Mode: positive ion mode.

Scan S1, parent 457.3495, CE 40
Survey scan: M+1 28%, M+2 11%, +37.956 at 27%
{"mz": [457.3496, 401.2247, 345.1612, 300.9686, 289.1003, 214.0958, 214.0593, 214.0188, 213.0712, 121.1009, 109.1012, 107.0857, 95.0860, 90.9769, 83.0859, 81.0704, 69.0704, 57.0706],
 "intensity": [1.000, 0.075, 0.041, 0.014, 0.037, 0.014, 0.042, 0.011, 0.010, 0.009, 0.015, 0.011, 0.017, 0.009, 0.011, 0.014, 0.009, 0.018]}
By mass alone: 121.1009 C9H13+, 109.1012 C8H13+, 107.0857 C8H11+, 95.0860 C7H11+, 83.0859 C6H11+, 81.0704 C6H9+, 69.0704 C5H9+, 57.0706 C4H9+. tR 10.2 min.

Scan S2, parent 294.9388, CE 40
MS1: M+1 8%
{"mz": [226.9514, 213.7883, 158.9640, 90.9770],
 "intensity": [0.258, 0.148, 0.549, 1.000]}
Reads as inorganic or metal-containing ion. tR 10.2 min.

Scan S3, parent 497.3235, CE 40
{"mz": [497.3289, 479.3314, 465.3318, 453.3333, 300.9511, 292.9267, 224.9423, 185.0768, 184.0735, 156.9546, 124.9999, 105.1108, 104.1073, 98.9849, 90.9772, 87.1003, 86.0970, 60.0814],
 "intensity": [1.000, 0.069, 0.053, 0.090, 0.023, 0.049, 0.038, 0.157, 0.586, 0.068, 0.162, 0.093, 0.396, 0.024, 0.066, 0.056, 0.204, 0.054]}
By mass alone: 104.1073 C5H14NO+, 86.0970 C5H12N+, 60.0814 C3H10N+. Commonly read as 104.1073 (choline), though other structures fit. The spectrum may be mixed. tR 10.2 min.

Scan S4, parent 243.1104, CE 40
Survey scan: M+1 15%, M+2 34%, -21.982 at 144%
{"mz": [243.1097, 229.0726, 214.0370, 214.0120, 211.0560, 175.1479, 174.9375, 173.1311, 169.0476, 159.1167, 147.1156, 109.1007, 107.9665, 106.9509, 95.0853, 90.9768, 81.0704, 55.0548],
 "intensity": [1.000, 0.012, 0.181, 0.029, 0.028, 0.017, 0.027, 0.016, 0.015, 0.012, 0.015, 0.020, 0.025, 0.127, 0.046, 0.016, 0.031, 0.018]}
By mass alone: 109.1007 C8H13+, 95.0853 C7H11+, 81.0704 C6H9+, 55.0548 C4H7+. tR 10.2 min.

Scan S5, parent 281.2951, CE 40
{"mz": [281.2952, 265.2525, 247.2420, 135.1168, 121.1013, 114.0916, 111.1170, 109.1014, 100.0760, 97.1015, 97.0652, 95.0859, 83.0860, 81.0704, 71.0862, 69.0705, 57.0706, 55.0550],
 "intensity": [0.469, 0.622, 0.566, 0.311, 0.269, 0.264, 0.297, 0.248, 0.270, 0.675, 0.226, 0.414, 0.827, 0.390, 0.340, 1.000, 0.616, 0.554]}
By mass alone: 111.1170 C8H15+, 109.1014 C8H13+, 97.1015 C7H13+, 95.0859 C7H11+, 83.0860 C6H11+, 81.0704 C6H9+, 71.0862 C5H11+, 69.0705 C5H9+, 57.0706 C4H9+, 55.0550 C4H7+. The spectrum may be mixed. tR 10.2 min.

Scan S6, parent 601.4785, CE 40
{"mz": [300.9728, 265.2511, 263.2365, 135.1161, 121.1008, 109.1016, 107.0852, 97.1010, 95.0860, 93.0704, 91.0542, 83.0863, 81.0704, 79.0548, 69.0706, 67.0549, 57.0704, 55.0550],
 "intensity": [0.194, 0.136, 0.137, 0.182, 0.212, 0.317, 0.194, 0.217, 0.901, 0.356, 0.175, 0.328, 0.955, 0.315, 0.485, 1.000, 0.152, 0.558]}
Ion formula probably C36H66NaO5+. The spectrum may be mixed. tR 10.2 min.
Annotated peaks: 55.0550 = C4H7+; 57.0704 = C4H9+; 67.0549 = C5H7+; 69.0706 = C5H9+; 79.0548 = C6H7+; 81.0704 = C6H9+; 83.0863 = C6H11+; 91.0542 = C7H7+; 93.0704 = C7H9+; 95.0860 = C7H11+; 97.1010 = C7H13+; 107.0852 = C8H11+; 109.1016 = C8H13+; 121.1008 = C9H13+; 265.2511 = C16H34NaO+

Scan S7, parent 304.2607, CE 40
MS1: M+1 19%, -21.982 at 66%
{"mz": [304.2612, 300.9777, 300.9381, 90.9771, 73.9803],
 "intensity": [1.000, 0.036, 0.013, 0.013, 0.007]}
Ion formula probably C18H35NNaO+. Possibly formed in the source. tR 10.2 min.

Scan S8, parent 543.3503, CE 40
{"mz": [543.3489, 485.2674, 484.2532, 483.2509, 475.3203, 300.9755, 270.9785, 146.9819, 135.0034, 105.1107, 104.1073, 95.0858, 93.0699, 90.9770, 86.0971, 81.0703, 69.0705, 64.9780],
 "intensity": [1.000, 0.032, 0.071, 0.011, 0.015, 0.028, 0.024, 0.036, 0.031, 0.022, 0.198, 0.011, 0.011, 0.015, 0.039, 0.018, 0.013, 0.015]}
By mass alone: 104.1073 C5H14NO+, 95.0858 C7H11+, 93.0699 C7H9+, 86.0971 C5H12N+, 81.0703 C6H9+, 69.0705 C5H9+. Commonly read as 104.1073 (choline), 86.0971 (leucine or isoleucine immonium), though other structures fit. The spectrum may be mixed. tR 10.2 min.

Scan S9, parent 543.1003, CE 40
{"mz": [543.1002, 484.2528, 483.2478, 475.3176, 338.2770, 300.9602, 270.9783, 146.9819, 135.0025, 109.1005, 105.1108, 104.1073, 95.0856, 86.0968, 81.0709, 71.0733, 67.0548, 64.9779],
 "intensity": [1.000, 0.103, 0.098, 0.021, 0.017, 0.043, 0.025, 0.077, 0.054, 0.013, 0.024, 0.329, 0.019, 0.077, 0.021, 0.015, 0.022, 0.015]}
By mass alone: 104.1073 C5H14NO+, 95.0856 C7H11+, 86.0968 C5H12N+, 81.0709 C6H9+, 67.0548 C5H7+. Commonly read as 104.1073 (choline), 86.0968 (leucine or isoleucine immonium), though other structures fit. The spectrum may be mixed. tR 10.2 min.

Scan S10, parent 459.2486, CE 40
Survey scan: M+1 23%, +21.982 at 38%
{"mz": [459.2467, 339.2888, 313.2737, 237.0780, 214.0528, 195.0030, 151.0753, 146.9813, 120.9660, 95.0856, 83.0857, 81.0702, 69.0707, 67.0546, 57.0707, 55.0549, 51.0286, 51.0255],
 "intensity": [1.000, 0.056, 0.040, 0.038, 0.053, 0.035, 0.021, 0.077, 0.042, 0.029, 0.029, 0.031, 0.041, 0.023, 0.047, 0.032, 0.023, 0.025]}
Probably LPA 18:1, C21H41O7P, as [M+Na]+. tR 10.2 min.
Annotated peaks: 55.0549 = C4H7+; 57.0707 = C4H9+; 67.0546 = C5H7+; 69.0707 = C5H9+; 81.0702 = C6H9+; 83.0857 = C6H11+; 95.0856 = C7H11+; 146.9813 = C2H5NaO4P+; 151.0753 = C9H11O2+; 195.0030 = C3H9NaO6P+; 313.2737 = C19H37O3+; 339.2888 = C19H40NaO3+; 459.2467 = C21H41NaO7P+ (precursor)

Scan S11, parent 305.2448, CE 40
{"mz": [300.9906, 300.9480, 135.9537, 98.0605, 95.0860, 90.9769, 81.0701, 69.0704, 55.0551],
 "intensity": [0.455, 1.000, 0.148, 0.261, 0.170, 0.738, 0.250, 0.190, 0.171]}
By mass alone: 98.0605 C5H8NO+, 95.0860 C7H11+, 81.0701 C6H9+, 69.0704 C5H9+, 55.0551 C4H7+. The spectrum may be mixed. tR 10.2 min.

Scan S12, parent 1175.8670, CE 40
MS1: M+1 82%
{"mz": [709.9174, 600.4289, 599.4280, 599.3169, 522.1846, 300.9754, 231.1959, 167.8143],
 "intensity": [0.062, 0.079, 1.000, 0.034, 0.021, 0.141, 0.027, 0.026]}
Ion formula probably C70H120NaO12+. Another ion of the same compound would help confirm this. Some main peaks are unassigned, so the spectrum may be mixed. tR 10.2 min.

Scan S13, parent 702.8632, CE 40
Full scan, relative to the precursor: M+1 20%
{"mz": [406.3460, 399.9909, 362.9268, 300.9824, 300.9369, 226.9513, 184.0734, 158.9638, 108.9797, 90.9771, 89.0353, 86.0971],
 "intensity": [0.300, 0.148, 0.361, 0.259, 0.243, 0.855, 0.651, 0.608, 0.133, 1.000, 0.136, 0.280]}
Probably not a sample metabolite as such: salt cluster ion, C10O10F15Na6+. A better scan would help confirm this. tR 10.2 min.

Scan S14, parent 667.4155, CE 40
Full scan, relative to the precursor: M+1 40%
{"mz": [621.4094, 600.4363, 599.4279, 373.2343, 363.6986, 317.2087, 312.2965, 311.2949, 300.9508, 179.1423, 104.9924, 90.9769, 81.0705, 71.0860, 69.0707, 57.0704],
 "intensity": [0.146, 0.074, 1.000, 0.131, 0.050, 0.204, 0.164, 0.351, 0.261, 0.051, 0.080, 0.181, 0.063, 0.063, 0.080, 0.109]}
Mass differences fit CH2O2 to 621.4094. By mass alone: 81.0705 C6H9+, 71.0860 C5H11+, 69.0707 C5H9+, 57.0704 C4H9+. tR 10.2 min.

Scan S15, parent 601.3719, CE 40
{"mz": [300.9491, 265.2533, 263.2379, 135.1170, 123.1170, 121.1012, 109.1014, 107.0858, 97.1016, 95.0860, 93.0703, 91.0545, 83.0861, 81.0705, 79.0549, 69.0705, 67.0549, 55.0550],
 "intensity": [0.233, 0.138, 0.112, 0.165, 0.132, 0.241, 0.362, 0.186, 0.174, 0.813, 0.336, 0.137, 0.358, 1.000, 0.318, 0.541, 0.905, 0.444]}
By mass alone: 135.1170 C10H15+, 123.1170 C9H15+, 121.1012 C9H13+, 109.1014 C8H13+, 107.0858 C8H11+, 97.1016 C7H13+, 95.0860 C7H11+, 93.0703 C7H9+, 91.0545 C7H7+, 83.0861 C6H11+, 81.0705 C6H9+, 79.0549 C6H7+, 69.0705 C5H9+, 67.0549 C5H7+, 55.0550 C4H7+. The spectrum may be mixed. tR 10.2 min.

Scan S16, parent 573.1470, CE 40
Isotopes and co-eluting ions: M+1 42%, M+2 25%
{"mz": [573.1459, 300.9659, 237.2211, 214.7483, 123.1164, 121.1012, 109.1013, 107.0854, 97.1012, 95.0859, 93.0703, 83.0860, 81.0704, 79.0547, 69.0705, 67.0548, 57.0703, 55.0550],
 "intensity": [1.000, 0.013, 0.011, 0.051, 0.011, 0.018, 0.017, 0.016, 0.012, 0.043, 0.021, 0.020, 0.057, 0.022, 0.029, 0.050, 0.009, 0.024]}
By mass alone: 123.1164 C9H15+, 121.1012 C9H13+, 109.1013 C8H13+, 107.0854 C8H11+, 97.1012 C7H13+, 95.0859 C7H11+, 93.0703 C7H9+, 83.0860 C6H11+, 81.0704 C6H9+, 79.0547 C6H7+, 69.0705 C5H9+, 67.0548 C5H7+, 57.0703 C4H9+, 55.0550 C4H7+. tR 10.2 min.

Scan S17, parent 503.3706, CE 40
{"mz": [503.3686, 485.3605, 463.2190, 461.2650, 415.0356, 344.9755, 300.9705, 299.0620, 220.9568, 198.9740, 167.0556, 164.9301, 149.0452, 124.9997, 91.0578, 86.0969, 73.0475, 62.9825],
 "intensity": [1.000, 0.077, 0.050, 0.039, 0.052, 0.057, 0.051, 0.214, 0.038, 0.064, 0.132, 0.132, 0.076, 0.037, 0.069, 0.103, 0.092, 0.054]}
Mass differences fit H2O to 485.3605. By mass alone: 86.0969 C5H12N+. The spectrum may be mixed. tR 10.2 min.

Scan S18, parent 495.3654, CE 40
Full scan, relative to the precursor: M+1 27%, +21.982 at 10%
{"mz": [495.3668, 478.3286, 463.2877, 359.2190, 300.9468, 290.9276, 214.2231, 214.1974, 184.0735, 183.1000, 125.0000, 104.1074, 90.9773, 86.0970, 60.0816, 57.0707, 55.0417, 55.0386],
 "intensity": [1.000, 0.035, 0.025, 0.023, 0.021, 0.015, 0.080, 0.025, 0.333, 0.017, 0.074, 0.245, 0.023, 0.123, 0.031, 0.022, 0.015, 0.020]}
By mass alone: 104.1074 C5H14NO+, 86.0970 C5H12N+, 60.0816 C3H10N+, 57.0707 C4H9+. Commonly read as 104.1074 (choline), though other structures fit. tR 10.2 min.

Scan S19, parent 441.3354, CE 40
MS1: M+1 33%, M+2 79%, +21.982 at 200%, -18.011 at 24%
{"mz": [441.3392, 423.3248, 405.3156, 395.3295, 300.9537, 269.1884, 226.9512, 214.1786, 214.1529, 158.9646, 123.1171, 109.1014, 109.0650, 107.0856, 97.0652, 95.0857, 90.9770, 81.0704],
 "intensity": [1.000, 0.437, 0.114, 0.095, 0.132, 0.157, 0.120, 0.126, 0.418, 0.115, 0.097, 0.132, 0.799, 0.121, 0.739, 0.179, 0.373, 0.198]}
C29H45O3+; most likely C29H44O3 as [M+H]+. No structure assigned. Likely class: Steroids and steroid derivatives. tR 10.2 min.
Annotated peaks: 81.0704 = C6H9+; 95.0857 = C7H11+; 97.0652 = C6H9O+; 107.0856 = C8H11+; 109.0650 = C7H9O+; 109.1014 = C8H13+; 123.1171 = C9H15+; 405.3156 = C29H41O+ loss of 2 H2O; 423.3248 = C29H43O2+ loss of H2O; 441.3392 = C29H45O3+ (precursor)

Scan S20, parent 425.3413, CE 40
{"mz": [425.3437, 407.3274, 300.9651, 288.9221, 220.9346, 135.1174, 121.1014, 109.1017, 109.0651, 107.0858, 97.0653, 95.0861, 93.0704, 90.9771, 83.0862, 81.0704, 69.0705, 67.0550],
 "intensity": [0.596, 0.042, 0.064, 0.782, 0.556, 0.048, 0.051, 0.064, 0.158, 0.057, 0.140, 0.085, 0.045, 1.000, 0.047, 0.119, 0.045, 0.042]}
Ion formula probably C29H45O2+. A better scan would help confirm this. Some main peaks are unassigned, so the spectrum may be mixed. The spectrum may be mixed. tR 10.2 min.

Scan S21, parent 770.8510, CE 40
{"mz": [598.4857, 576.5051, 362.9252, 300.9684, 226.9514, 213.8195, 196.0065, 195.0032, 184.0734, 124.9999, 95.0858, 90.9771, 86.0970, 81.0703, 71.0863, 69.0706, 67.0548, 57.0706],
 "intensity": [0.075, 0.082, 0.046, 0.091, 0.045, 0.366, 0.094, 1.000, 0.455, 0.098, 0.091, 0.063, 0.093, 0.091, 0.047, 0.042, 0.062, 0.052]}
By mass alone: 95.0858 C7H11+, 86.0970 C5H12N+, 81.0703 C6H9+, 67.0548 C5H7+, 57.0706 C4H9+. The spectrum may be mixed. tR 10.2 min.

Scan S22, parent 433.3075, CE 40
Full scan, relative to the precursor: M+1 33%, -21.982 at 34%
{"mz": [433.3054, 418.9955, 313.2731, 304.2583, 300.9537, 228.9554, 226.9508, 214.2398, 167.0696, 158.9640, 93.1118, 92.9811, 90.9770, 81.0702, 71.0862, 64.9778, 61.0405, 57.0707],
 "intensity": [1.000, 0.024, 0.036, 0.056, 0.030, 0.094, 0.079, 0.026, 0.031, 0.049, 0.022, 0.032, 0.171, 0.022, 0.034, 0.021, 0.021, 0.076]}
By mass alone: 81.0702 C6H9+, 71.0862 C5H11+, 57.0707 C4H9+. tR 10.2 min.

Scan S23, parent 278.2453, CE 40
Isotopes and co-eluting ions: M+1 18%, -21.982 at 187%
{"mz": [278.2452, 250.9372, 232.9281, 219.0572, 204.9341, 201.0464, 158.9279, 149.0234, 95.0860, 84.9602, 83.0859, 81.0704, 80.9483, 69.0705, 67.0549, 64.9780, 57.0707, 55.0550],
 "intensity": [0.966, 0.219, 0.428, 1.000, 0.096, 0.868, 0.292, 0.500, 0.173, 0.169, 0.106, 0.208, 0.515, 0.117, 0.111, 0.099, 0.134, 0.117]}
Ion formula C16H33NNaO+; adduct and structure open. Another ion of the same compound would help confirm this. Some main peaks are unassigned, so the spectrum may be mixed. tR 10.2 min.

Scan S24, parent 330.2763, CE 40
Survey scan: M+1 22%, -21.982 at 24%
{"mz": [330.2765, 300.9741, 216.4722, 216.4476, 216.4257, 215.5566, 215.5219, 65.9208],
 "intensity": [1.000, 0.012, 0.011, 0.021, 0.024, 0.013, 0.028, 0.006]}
Ion formula C20H37NNaO+; adduct and structure open. Another ion of the same compound would help confirm this. tR 10.2 min.

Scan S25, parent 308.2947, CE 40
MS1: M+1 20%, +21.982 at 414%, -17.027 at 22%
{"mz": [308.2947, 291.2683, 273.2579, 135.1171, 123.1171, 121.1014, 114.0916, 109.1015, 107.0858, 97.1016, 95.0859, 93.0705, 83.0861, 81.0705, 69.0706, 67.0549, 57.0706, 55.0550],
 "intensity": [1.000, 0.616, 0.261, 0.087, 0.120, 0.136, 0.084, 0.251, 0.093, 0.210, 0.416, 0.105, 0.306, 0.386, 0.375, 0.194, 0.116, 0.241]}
C20H38NO+; most likely C20H37NO as [M+H]+. No structure assigned. tR 10.2 min.
Annotated peaks: 55.0550 = C4H7+; 57.0706 = C4H9+; 67.0549 = C5H7+; 69.0706 = C5H9+; 81.0705 = C6H9+; 83.0861 = C6H11+; 93.0705 = C7H9+; 95.0859 = C7H11+; 97.1016 = C7H13+; 107.0858 = C8H11+; 109.1015 = C8H13+; 114.0916 = C6H12NO+; 121.1014 = C9H13+; 123.1171 = C9H15+; 135.1171 = C10H15+; 273.2579 = C20H33+ loss of H2O + NH3; 291.2683 = C20H35O+ loss of NH3; 308.2947 = C20H38NO+ (precursor)

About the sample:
Sample origin: Triticum aestivum
Acquired on: Thermo Q Exactive HF-X Orbitrap
Sample: method: positive polarity, C18; material: grain; strain: Zhengmai 7698; extract: 80% methanol; chromatography: Reversed phase; Thermo Hypersil GOLD C18 (100 x 2.1mm, 1.9um); sample source: wheat grains
Dataset: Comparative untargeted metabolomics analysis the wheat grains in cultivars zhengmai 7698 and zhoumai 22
